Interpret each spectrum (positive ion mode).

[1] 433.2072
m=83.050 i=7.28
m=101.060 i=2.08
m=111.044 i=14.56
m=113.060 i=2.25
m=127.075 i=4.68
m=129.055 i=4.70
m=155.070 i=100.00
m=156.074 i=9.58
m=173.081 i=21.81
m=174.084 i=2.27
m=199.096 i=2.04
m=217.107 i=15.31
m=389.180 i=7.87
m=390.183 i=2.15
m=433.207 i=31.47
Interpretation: Tentatively 1,4,7,14,17,20-hexaoxacyclohexacosane-8,13,21,26-tetrone, O=C1CCCCC(=O)OCCOCCOC(=O)CCCCC(=O)OCCOCCO1 (C20H32O10, [M+H]+). Estimated probability 0.67. RT = 3.1 min.
Annotated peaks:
- 433.207 precursor
- 389.180 C18H29O9+
- 217.107 C10H17O5+
- 173.081 C8H13O4+
- 155.070 C8H11O3+
- 129.055 C6H9O3+
- 127.075 C7H11O2+
- 111.044 C6H7O2+
- 83.050 C5H7O+
Possible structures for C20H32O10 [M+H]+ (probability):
- 1,4,7,14,17,20-hexaoxacyclohexacosane-8,13,21,26-tetrone, O=C1CCCCC(=O)OCCOCCOC(=O)CCCCC(=O)OCCOCCO1 (0.67)
- something else (0.33)

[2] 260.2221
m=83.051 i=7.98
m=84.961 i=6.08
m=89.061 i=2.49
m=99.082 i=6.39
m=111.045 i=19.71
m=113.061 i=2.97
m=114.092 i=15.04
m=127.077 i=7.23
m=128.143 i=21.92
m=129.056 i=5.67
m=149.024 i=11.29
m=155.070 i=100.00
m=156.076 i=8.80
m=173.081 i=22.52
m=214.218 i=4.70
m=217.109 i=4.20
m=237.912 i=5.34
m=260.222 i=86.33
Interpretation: Ion formula probably C14H30NO3+. This scan alone may not settle the call. RT = 2.9 min

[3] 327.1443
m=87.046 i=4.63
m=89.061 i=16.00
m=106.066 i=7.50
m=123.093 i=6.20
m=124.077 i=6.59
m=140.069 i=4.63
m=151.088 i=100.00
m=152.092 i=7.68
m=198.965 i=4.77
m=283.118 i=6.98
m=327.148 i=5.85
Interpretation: Low-mass fragments fit 123.093 C7H11N2+, 106.066 C7H8N+, 89.061 C4H9O2+. Commonly read as 89.061 (polyethylene glycol unit), though other structures fit. RT = 2.9 min

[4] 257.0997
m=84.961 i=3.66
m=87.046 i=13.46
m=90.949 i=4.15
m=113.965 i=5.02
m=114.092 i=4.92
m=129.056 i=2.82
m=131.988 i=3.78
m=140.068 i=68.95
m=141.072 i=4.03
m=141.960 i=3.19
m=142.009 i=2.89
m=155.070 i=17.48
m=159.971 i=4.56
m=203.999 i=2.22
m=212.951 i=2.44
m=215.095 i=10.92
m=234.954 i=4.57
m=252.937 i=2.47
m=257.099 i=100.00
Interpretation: The ion is C10H18NaO6+. Another ion of the same compound would help confirm this. RT = 3.2 min

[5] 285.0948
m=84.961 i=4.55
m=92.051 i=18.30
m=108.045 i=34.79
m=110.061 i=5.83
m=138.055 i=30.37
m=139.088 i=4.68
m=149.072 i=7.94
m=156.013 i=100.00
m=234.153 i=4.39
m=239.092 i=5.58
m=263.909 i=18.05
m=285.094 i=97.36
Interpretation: Ion formula probably C11H18NaO7+. Another ion of the same compound would help confirm this. Some main peaks are unassigned, so the spectrum may be mixed. RT = 3.0 min

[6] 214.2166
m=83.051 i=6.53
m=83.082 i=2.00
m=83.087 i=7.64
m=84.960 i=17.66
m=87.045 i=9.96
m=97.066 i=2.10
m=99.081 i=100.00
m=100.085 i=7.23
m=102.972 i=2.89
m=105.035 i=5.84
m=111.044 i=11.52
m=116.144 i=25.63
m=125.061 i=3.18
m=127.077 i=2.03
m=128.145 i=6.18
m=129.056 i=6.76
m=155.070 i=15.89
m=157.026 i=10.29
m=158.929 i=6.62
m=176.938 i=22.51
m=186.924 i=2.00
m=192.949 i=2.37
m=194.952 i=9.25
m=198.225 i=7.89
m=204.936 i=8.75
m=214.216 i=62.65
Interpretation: Ion C13H28NO+, likely [M+H]+ of C13H27NO; structure open. Estimated probability 0.75. RT = 3.0 min.
Annotated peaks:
- 214.216 precursor
- 128.145 C8H18N+
- 116.144 C7H18N+
- 99.081 C6H11O+
- 83.087 C6H11+
- 83.051 C5H7O+

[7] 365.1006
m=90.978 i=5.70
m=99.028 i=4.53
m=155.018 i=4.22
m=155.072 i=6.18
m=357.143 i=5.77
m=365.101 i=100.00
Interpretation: Ion formula probably C19H18NaO6+. This scan alone may not settle the call. RT = 3.1 min

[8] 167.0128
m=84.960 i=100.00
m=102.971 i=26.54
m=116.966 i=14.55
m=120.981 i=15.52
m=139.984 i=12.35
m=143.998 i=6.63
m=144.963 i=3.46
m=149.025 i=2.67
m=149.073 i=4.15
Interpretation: Reads as inorganic or metal-containing ion. Estimated probability 0.80. RT = 2.8 min

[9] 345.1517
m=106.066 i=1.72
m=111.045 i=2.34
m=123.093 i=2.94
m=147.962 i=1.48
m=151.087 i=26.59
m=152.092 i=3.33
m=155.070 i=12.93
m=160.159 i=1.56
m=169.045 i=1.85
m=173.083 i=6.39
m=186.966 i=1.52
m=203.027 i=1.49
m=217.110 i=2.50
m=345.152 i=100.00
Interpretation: Low-mass fragments fit 123.093 C7H11N2+, 106.066 C7H8N+. RT = 3.2 min

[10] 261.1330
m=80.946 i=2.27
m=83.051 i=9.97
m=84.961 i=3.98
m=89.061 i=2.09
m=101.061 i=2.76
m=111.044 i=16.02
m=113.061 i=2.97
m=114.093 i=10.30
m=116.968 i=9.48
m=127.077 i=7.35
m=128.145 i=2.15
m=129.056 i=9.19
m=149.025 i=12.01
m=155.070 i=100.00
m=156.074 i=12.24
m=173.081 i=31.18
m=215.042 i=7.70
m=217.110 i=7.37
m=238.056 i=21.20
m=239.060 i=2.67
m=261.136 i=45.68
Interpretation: Probably not a sample metabolite as such: magnesium adduct ion, MgC12H19N3O2+. Estimated probability 0.65. RT = 3.2 min

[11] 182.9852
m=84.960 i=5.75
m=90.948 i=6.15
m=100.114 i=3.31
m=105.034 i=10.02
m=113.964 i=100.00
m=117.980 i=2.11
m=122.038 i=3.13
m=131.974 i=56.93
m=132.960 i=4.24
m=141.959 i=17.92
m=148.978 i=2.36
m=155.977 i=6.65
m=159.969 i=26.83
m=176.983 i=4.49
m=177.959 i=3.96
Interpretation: Reads as inorganic or metal-containing ion. Estimated probability 0.80. RT = 3.2 min

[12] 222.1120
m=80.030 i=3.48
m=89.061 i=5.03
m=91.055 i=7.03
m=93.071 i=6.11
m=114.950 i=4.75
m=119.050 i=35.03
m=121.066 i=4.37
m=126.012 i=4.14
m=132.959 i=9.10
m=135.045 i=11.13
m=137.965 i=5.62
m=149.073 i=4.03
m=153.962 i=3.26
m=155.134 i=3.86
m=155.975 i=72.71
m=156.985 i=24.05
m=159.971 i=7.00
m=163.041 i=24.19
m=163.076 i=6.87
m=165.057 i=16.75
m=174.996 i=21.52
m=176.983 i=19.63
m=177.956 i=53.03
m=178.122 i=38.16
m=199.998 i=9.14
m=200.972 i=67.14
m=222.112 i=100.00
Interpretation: The ion is C12H16NO3+. This scan alone may not settle the call. Some main peaks are unassigned, so the spectrum may be mixed. RT = 3.0 min

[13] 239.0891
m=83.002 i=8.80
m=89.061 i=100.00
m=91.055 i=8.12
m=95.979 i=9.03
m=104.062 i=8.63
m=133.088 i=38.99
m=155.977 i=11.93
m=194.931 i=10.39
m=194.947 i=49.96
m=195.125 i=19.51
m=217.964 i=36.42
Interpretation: Low-mass fragments fit 89.061 C4H9O2+. Commonly read as 89.061 (polyethylene glycol unit), though other structures fit. RT = 3.1 min

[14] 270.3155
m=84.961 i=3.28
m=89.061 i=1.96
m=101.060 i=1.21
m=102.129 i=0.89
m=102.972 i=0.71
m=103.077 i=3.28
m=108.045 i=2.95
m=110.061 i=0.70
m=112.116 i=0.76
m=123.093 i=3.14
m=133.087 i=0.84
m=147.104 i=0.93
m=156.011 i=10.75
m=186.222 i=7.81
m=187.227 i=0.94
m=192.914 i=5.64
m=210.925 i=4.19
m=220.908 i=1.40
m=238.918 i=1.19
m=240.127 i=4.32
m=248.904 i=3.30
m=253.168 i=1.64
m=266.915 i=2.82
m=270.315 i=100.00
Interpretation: Ion formula probably C18H40N+. RT = 3.0 min

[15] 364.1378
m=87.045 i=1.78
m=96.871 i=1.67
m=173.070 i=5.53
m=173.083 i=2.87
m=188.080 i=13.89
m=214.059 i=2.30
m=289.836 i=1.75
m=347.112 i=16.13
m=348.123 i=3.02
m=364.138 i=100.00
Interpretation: Precursor loses NH3 to 347.112. Low-mass fragments fit 87.045 C4H7O2+. RT = 3.0 min

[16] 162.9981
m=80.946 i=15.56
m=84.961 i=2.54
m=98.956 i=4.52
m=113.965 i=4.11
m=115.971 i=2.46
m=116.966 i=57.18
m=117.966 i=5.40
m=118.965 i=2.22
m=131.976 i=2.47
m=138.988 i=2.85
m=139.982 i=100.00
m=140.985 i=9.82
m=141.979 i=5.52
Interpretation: Reads as inorganic or metal-containing ion. Estimated probability 0.80. RT = 3.1 min

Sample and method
Mass spectrometer: Q Exactive
Study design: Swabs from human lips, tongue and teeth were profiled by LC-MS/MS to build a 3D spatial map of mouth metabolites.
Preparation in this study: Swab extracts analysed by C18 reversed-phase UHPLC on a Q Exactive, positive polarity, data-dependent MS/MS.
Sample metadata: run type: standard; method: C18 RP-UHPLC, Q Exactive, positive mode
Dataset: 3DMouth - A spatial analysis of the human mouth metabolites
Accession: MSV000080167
